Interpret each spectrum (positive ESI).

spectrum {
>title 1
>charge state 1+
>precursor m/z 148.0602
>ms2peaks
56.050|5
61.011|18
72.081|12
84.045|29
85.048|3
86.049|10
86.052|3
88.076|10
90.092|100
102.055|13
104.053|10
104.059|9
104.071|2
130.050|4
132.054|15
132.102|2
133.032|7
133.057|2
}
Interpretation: C5H10NO4+; most likely C5H9NO4 as [M+H]+. No structure assigned. Much of the strong signal is not assigned to this ion. Retention time: 10.8 min. Collision energy 30.

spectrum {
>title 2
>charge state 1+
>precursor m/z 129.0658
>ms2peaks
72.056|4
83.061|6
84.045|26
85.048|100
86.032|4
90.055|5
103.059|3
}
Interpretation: Best ion formula, uncertain: C5H9N2O2+. Much of the strong signal is not assigned to this ion. Retention time: 10.8 min. Collision energy 30.

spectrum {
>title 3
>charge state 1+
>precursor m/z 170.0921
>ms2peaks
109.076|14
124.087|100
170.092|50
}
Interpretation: [M+H]+ of C7H11N3O2; best candidate, uncertain: 1-Methyl-L-histidine, Cn1cnc(CC(N)C(=O)O)c1. Class: Carboxylic acids and derivatives. Retention time: 10.8 min. Collision energy 30.
Candidates for C7H11N3O2 [M+H]+, with the chance of each: 1-Methyl-L-histidine, Cn1cnc(CC(N)C(=O)O)c1 60%; 3-methylhistidine, Cn1cncc1CC(N)C(=O)O 4%; none of these 36%
Annotated peaks: 170.092: C7H12N3O2+ precursor; 124.087: C6H10N3+ loss of CH2O2; 109.076: C6H9N2+ loss of CH3NO2

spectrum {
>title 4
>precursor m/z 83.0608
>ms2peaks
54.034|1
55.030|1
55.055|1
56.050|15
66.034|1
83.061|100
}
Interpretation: C4H7N2+; most likely C4H6N2 as [M+H]+. No structure assigned. Retention time: 10.8 min. Collision energy 30.
Candidates for C4H6N2 [M+H]+, with the chance of each: Fomepizole, Cc1cn[nH]c1 12%; 4-methylimidazole, Cc1cnc[nH]1 6%; 1-Methylimidazole, Cn1ccnc1 5%; 2-Methylimidazole, Cc1ncc[nH]1 4%; none of these 73%
Annotated peaks: 83.061: C4H7N2+ precursor; 66.034: C4H4N+ loss of NH3; 56.050: C3H6N+ loss of HCN; 55.030: C2H3N2+ loss of C2H4; 54.034: C3H4N+ loss of CH3N

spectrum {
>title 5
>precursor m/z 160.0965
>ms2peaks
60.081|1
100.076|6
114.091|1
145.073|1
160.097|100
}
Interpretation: Best ion formula, uncertain: C7H14NO3+. Retention time: 10.9 min. Collision energy 30.
Annotated peaks: 160.097: C7H14NO3+ precursor; 114.091: C6H12NO+ loss of CH2O2; 100.076: C5H10NO+ loss of C2H4O2; 60.081: C3H10N+ loss of C4H4O3

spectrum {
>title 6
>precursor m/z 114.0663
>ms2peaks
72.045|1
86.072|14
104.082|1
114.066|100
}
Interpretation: [M+H]+ of C4H7N3O; probably Creatinine, CN1CC(=O)NC1=N or a near isomer. Retention time: 10.9 min. Collision energy 30.
Candidates, with the chance of each: Creatinine, CN1CC(=O)NC1=N as [M+H]+ 36%; Creatine, CN(CC(=O)O)C(=N)N as [M+H-H2O]+ 5%; none of these 59%
Annotated peaks: 114.066: C4H8N3O+ precursor; 86.072: C3H8N3+ loss of CO; 72.045: C3H6NO+ loss of CH2N2

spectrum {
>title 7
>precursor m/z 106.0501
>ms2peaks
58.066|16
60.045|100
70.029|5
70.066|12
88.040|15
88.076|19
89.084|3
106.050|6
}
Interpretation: Likely SERINE, NC(CO)C(=O)O (C3H7NO3, [M+H]+). Class: Carboxylic acids and derivatives. Retention time: 10.9 min. Collision energy 30.
Candidates for C3H7NO3 [M+H]+, with the chance of each: SERINE, NC(CO)C(=O)O 85%; none of these 15%
Annotated peaks: 106.050: C3H8NO3+ precursor; 88.040: C3H6NO2+ loss of H2O; 70.029: C3H4NO+ loss of 2 H2O; 60.045: C2H6NO+ loss of CH2O2

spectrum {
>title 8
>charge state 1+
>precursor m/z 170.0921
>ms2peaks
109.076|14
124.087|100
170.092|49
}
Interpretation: Likely 1-Methyl-L-histidine, Cn1cnc(CC(N)C(=O)O)c1 (C7H11N3O2, [M+H]+). Class: Carboxylic acids and derivatives. Retention time: 10.9 min. Collision energy 30.
Candidates for C7H11N3O2 [M+H]+, with the chance of each: 1-Methyl-L-histidine, Cn1cnc(CC(N)C(=O)O)c1 75%; 2-amino-3-(2-methyl-1H-imidazol-5-yl)propanoic acid, Cc1ncc(CC(N)C(=O)O)[nH]1 3%; none of these 22%
Annotated peaks: 170.092: C7H12N3O2+ precursor; 124.087: C6H10N3+ loss of CH2O2; 109.076: C6H9N2+ loss of CH3NO2

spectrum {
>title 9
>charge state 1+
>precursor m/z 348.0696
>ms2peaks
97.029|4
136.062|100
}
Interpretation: Likely adenosine 5'-monophosphate, Nc1ncnc2c1ncn2C1OC(COP(=O)(O)O)C(O)C1O (C10H14N5O7P, [M+H]+). Class: Purine nucleotides. Retention time: 10.9 min. Collision energy 30.
Candidates for C10H14N5O7P [M+H]+, with the chance of each: adenosine 5'-monophosphate, Nc1ncnc2c1ncn2C1OC(COP(=O)(O)O)C(O)C1O 79%; 2'-Adenylic acid, Nc1ncnc2c1ncn2C1OC(CO)C(O)C1OP(=O)(O)O 5%; 3'-AMP, Nc1ncnc2c1ncn2C1OC(CO)C(OP(=O)(O)O)C1O 4%; 7-(5-O-phosphono-ribofuranosyl)-7H-purin-2-amine, N=c1nc2ncn(C3OC(COP(=O)(O)O)C(O)C3O)c2c[nH]1 3%; none of these 9%
Annotated peaks: 136.062: C5H6N5+ protonated adenine

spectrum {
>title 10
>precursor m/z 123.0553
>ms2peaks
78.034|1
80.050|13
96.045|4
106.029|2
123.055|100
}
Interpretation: [M+H]+ of C6H6N2O; best candidate, uncertain: Nicotinamide, NC(=O)c1cccnc1. Class: Pyridines and derivatives. Retention time: 10.9 min. Collision energy 30.
Candidates for C6H6N2O [M+H]+, with the chance of each: Nicotinamide, NC(=O)c1cccnc1 65%; none of these 35%
Annotated peaks: 123.055: C6H7N2O+ precursor; 106.029: C6H4NO+ loss of NH3; 96.045: C5H6NO+ loss of HCN; 80.050: C5H6N+ loss of HNCO; 78.034: C5H4N+ loss of CH3NO

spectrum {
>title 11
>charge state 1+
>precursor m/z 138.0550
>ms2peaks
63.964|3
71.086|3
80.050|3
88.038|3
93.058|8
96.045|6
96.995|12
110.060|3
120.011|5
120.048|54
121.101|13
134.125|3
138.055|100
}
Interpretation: Ion formula C7H8NO2+; adduct and structure open. A better scan would help confirm this. Retention time: 10.9 min. Collision energy 30.

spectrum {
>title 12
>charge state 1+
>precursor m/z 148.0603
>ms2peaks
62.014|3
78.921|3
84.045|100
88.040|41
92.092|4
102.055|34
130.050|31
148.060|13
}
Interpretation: [M+H]+ of C5H9NO4; best candidate, uncertain: glutamic acid, NC(CCC(=O)O)C(=O)O. Class: Carboxylic acids and derivatives. Retention time: 10.9 min. Collision energy 30.
Candidates for C5H9NO4 [M+H]+, with the chance of each: glutamic acid, NC(CCC(=O)O)C(=O)O 51%; CC(N)(CC(=O)O)C(=O)O 8%; 3-Aminopentanedioic acid, NC(CC(=O)O)CC(=O)O 7%; N-methyl-d-aspartic acid, CNC(CC(=O)O)C(=O)O 3%; none of these 31%
Annotated peaks: 148.060: C5H10NO4+ precursor; 130.050: C5H8NO3+ loss of H2O; 102.055: C4H8NO2+ loss of CH2O2; 88.040: C3H6NO2+ loss of C2H4O2; 84.045: C4H6NO+ loss of CH2O2 + H2O

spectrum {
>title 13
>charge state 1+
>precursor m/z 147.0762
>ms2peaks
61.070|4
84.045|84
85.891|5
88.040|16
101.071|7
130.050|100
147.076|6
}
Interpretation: Likely Glutamine, NC(=O)CCC(N)C(=O)O (C5H10N2O3, [M+H]+). Class: Carboxylic acids and derivatives. Retention time: 10.9 min. Collision energy 30.
Candidates for C5H10N2O3 [M+H]+, with the chance of each: Glutamine, NC(=O)CCC(N)C(=O)O 90%; none of these 10%
Annotated peaks: 147.076: C5H11N2O3+ precursor; 130.050: C5H8NO3+ loss of NH3; 101.071: C4H9N2O+ loss of CH2O2; 88.040: C3H6NO2+ loss of C2H5NO; 84.045: C4H6NO+ loss of CH5NO2

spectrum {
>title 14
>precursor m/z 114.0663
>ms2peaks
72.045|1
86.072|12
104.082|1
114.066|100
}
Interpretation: [M+H]+ of C4H7N3O; probably Creatinine, CN1CC(=O)NC1=N or a near isomer. Retention time: 10.9 min. Collision energy 30.
Candidates, with the chance of each: Creatinine, CN1CC(=O)NC1=N as [M+H]+ 36%; Creatine, CN(CC(=O)O)C(=N)N as [M+H-H2O]+ 5%; none of these 59%
Annotated peaks: 114.066: C4H8N3O+ precursor; 86.072: C3H8N3+ loss of CO; 72.045: C3H6NO+ loss of CH2N2

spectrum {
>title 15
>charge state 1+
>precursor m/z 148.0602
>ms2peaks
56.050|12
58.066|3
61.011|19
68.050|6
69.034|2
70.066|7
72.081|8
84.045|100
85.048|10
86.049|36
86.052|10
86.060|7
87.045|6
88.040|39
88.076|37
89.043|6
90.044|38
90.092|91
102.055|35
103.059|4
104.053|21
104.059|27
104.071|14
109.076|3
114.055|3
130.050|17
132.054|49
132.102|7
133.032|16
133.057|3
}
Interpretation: C5H10NO4+; most likely C5H9NO4 as [M+H]+. No structure assigned. Much of the strong signal is not assigned to this ion. Retention time: 10.9 min. Collision energy 30.

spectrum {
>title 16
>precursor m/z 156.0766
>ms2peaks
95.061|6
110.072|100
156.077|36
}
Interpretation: Tentatively histidine, NC(Cc1c[nH]cn1)C(=O)O or a related isomer (C6H9N3O2, [M+H]+). Class: Carboxylic acids and derivatives. Retention time: 10.9 min. Collision energy 30.
Candidates for C6H9N3O2 [M+H]+, with the chance of each: histidine, NC(Cc1c[nH]cn1)C(=O)O 47%; none of these 53%
Annotated peaks: 156.077: C6H10N3O2+ precursor; 110.072: C5H8N3+ loss of CH2O2; 95.061: C5H7N2+ loss of CH3NO2

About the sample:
Organism or sample type: Mus musculus
Instrument: Thermo Q Exactive HF-X Orbitrap
Sample: treatment: fasting 18 h; extract: acetonitrile/methanol/water 4/4/2; method: HILIC positive mode; genotype: hepatic Pptc7 knockout; material: Liver; chromatography: HILIC; Merck ZIC-HILIC (2.1x100 mm, 3.5 μm)
Dataset: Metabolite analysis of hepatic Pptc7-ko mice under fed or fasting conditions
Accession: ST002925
